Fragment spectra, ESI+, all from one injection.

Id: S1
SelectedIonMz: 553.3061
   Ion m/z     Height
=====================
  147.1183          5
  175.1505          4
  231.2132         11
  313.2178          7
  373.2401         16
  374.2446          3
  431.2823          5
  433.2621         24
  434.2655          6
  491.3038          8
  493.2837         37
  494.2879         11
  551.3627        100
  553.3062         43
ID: Losses from the precursor: C2H4O2 to 493.2837, C6H12O6 to 373.2401. Formula: undetermined. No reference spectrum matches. RT = 7.8 min

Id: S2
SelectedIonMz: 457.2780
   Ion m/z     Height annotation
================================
  231.0851          1
  257.0981          1 C10H18NaO6+
  275.1112         16
  276.1144          2
  379.1624          2
  397.1726          2
  399.2740          5
  400.2804          1
  413.2513          1
  415.1849          4
  433.1959          3
  451.2071          1
  457.2785        100 C22H42NaO8+ (precursor)
ID: Tentatively CCCCCCCCCCCC(=O)OCCOCCOCCOCCOCC(=O)O or a related isomer (C22H42O8, [M+Na]+). Likely class: Carboxylic acids and derivatives. RT = 7.6 min.
Possible structures for C22H42O8 [M+Na]+ (probability): CCCCCCCCCCCC(=O)OCCOCCOCCOCCOCC(=O)O, p=66%; not listed, p=34%

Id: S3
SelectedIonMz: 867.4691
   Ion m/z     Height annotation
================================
  687.4083          6 C37H60NaO10+ (C6H12O6 lost)
  688.4050          3
  745.4444          3 C40H66NaO11+ (C3H6O5 lost)
  747.4279         10
  748.4260          5
  805.4656          7 C42H70NaO13+ (CH2O3 lost)
  806.4659          3
  807.4493         20 C41H68NaO14+ (C2H4O2 lost)
  808.4526          7
  809.4547          3
  864.0093          2
  864.4988          5
  865.4896         33
  867.4699        100 C43H72NaO16+ (precursor)
ID: Tentative composition C43H72NaO16+. RT = 8.5 min

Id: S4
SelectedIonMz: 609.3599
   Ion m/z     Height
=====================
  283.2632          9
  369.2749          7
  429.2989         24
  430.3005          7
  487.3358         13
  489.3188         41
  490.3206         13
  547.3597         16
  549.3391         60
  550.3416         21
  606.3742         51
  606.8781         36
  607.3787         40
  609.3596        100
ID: Losses from the precursor: C2H4O2 to 549.3391, C6H12O6 to 429.2989. Formula: undetermined. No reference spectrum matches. RT = 8.6 min

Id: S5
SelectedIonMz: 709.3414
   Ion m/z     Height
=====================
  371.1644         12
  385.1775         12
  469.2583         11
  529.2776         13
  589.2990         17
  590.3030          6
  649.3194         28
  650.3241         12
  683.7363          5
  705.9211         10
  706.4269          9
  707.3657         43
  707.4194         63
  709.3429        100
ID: Tentative composition C34H54NaO14+. RT = 7.3 min

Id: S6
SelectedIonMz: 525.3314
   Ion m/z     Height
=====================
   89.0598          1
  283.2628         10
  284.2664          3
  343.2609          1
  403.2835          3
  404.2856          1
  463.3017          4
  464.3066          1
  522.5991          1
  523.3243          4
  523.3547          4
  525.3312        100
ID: Tentative composition C27H51NaO6P+. Another ion of the same compound would help confirm this. RT = 8.7 min

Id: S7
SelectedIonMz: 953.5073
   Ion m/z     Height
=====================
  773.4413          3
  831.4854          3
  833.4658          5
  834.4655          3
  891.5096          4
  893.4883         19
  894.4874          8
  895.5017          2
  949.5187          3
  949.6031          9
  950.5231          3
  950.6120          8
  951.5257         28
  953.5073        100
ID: Losses from the precursor: C2H4O2 to 893.4883, C6H12O6 to 773.4413. Formula: undetermined. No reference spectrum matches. RT = 8.6 min

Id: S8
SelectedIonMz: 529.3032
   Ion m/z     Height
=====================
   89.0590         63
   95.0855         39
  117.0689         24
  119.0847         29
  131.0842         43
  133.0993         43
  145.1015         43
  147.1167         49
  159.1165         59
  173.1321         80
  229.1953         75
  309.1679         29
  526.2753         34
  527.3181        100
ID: Small ions: 159.1165 C12H15+, 147.1167 C11H15+, 145.1015 C11H13+, 95.0855 C7H11+, 89.0590 C4H9O2+. Possible markers: 89.0590 (polyethylene glycol unit). Formula: undetermined. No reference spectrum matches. RT = 7.3 min

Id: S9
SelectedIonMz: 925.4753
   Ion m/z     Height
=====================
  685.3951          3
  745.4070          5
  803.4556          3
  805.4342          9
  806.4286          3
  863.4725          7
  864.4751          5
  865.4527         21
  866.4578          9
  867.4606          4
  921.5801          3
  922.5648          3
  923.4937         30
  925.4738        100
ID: Losses from the precursor: C2H4O2 to 865.4527, C6H12O6 to 745.4070. Formula: undetermined. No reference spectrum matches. RT = 8.4 min

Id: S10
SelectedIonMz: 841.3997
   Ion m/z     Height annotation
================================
  279.2159         11 C14H31O5+
  339.2379          7 C16H35O7+
  601.3096          4
  661.3309          7 C37H50NaO9+ (C6H12O6 lost)
  721.3555         14
  722.3588          5
  779.3961          5 C42H60NaO12+ (CH2O3 lost)
  781.3767         34 C41H58NaO13+ (C2H4O2 lost)
  782.3798         14
  837.5180          5
  838.0157          6
  838.5207          4
  839.4305         19
  841.3982        100 C43H62NaO15+ (precursor)
ID: Tentative composition C43H62NaO15+. RT = 7.3 min

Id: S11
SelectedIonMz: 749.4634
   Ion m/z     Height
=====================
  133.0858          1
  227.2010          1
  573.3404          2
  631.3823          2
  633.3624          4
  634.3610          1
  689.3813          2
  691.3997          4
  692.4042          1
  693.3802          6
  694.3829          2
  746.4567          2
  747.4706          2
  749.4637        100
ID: Formula: undetermined. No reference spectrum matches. RT = 8.0 min

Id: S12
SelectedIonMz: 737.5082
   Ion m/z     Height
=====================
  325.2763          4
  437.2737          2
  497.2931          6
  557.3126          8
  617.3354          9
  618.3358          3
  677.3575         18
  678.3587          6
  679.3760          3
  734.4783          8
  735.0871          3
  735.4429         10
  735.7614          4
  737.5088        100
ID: Formula: undetermined. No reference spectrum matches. RT = 7.8 min

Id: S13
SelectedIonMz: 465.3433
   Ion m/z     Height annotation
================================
   95.0861          2
  109.1015          2
  149.1325          2
  205.1941          3
  227.2010        100 C14H27O2+
  228.2047         17
  287.1964          3
  345.2407          2
  347.2206          8
  405.2624          4
  407.2411         13
  408.2426          2
  463.2965         28
  463.7798         11
ID: [M+H]+ of C24H48O8; probably CCCCCCCCCCCC(=O)OCCOCCOCCOCCOCCOCCO or a near isomer. Likely class: Fatty Acyls. RT = 7.6 min.
Possible structures for C24H48O8 [M+H]+ (probability): CCCCCCCCCCCC(=O)OCCOCCOCCOCCOCCOCCO, p=71%; not listed, p=29%

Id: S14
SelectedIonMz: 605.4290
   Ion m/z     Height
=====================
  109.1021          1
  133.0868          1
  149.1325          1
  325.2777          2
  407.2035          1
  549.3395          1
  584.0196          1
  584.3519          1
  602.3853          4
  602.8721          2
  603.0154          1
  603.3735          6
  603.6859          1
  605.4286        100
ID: Small ions: 149.1325 C11H17+, 109.1021 C8H13+. Formula: undetermined. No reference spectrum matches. RT = 7.9 min

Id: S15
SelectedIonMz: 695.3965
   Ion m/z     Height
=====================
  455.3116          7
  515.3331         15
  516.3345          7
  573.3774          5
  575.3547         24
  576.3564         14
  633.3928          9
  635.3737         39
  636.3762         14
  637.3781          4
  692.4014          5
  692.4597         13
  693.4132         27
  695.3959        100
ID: Losses from the precursor: C2H4O2 to 635.3737, C6H12O6 to 515.3331. Formula: undetermined. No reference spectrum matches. RT = 8.4 min

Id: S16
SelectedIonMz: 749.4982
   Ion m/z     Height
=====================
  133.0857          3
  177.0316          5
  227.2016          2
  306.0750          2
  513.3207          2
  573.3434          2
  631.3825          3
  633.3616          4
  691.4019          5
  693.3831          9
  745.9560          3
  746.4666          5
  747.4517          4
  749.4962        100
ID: Formula: undetermined. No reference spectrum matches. RT = 8.5 min

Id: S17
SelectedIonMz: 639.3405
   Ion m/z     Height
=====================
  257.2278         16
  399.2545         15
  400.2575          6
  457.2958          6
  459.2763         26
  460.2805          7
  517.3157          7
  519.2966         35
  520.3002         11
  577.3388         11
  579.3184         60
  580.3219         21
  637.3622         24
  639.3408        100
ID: Losses from the precursor: C2H4O2 to 579.3184, C6H12O6 to 459.2763. Formula: undetermined. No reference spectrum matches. RT = 7.9 min

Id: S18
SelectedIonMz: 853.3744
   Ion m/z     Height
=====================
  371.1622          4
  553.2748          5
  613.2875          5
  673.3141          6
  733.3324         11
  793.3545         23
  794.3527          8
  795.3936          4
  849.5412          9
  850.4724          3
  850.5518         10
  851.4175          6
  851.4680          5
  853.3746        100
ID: Losses from the precursor: C2H4O2 to 793.3545, C6H12O6 to 673.3141. Formula: undetermined. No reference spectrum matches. RT = 7.3 min

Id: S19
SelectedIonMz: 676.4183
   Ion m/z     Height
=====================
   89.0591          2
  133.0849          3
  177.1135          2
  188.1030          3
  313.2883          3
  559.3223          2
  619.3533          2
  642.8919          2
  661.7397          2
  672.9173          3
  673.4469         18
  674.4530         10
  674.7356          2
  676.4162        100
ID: Small ions: 89.0591 C4H9O2+. Formula: undetermined. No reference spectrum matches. RT = 8.6 min

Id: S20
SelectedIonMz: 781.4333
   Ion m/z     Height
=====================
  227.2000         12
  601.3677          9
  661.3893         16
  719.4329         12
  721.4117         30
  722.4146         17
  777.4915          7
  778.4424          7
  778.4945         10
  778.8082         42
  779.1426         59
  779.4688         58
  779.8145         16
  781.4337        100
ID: Losses from the precursor: C2H4O2 to 721.4117, C6H12O6 to 601.3677. Formula: undetermined. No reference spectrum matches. RT = 8.5 min

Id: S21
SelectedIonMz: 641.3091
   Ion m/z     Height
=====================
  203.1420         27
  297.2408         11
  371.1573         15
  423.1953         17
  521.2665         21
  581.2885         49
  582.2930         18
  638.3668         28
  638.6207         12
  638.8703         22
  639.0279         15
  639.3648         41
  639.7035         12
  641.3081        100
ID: Losses from the precursor: C2H4O2 to 581.2885. Formula: undetermined. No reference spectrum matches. RT = 7.2 min

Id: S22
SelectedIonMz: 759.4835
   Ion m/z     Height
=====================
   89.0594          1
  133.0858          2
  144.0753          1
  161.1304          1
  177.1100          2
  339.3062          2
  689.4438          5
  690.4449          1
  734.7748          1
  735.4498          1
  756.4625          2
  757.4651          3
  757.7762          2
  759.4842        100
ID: Small ions: 89.0594 C4H9O2+. Possible markers: 89.0594 (polyethylene glycol unit). Formula: undetermined. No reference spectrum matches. RT = 8.5 min

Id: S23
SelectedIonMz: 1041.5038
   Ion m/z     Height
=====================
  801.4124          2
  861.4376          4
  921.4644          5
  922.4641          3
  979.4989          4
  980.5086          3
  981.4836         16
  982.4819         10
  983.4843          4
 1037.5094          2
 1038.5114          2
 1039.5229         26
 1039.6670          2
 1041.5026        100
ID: Losses from the precursor: C2H4O2 to 981.4836, C6H12O6 to 861.4376. Formula: undetermined. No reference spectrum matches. RT = 7.8 min

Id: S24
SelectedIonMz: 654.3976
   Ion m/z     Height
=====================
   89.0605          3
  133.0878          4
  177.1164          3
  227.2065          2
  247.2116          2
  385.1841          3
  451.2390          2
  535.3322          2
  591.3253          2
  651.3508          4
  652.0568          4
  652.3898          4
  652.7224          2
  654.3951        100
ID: Small ions: 89.0605 C4H9O2+. Possible markers: 89.0605 (polyethylene glycol unit). Formula: undetermined. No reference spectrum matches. RT = 7.3 min

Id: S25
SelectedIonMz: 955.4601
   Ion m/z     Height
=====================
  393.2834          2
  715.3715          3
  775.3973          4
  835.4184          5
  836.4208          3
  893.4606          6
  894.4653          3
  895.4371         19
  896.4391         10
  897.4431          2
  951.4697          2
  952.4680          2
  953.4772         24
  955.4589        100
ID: Losses from the precursor: C2H4O2 to 895.4371, C6H12O6 to 775.3973. Formula: undetermined. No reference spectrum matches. RT = 7.7 min

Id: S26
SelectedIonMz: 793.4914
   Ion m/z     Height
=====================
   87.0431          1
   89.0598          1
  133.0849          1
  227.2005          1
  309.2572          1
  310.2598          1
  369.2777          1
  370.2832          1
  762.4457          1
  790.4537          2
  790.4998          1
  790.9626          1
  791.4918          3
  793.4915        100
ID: Losses from the precursor: CH5N to 762.4457. Small ions: 89.0598 C4H9O2+, 87.0431 C4H7O2+. Possible markers: 89.0598 (polyethylene glycol unit). Formula: undetermined. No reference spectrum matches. RT = 8.0 min

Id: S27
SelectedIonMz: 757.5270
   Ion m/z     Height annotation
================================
   89.0591          3
  133.0848          6 C6H13O3+
  177.1110          2
  255.2307        100 C16H31O2+
  256.2343         17
  691.4572         12 C36H67O12+ (C2H10O2 lost)
  692.4595          4
ID: [M+H]+ of C38H76O14; probably CCCCCCCCCCCCCC(=O)OCCOCCOCCOCCOCCOCCOCCOCCOCCOCCOCCOCCO or a near isomer. RT = 8.2 min.
Possible structures for C38H76O14 [M+H]+ (probability): CCCCCCCCCCCCCC(=O)OCCOCCOCCOCCOCCOCCOCCOCCOCCOCCOCCOCCO, p=72%; not listed, p=28%

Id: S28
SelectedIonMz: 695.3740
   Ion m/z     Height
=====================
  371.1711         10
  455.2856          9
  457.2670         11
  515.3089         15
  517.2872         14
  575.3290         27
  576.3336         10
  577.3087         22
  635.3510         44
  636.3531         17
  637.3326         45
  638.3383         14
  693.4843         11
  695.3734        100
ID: Losses from the precursor: C2H4O2 to 635.3510, C6H12O6 to 515.3089. Formula: undetermined. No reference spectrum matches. RT = 7.3 min

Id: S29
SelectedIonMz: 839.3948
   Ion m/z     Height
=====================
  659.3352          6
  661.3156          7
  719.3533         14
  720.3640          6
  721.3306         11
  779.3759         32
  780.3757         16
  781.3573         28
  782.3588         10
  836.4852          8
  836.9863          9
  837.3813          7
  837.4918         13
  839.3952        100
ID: Losses from the precursor: C2H4O2 to 779.3759, C6H12O6 to 659.3352. Formula: undetermined. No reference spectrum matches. RT = 7.2 min

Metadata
Organism or sample type: Homo sapiens
Instrument: maXis
Preparation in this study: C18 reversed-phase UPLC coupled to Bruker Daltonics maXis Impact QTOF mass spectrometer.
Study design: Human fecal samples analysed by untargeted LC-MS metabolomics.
Material: feces
Method: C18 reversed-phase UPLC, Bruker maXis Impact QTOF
Data set: ONR - Human- QTOF
Accession: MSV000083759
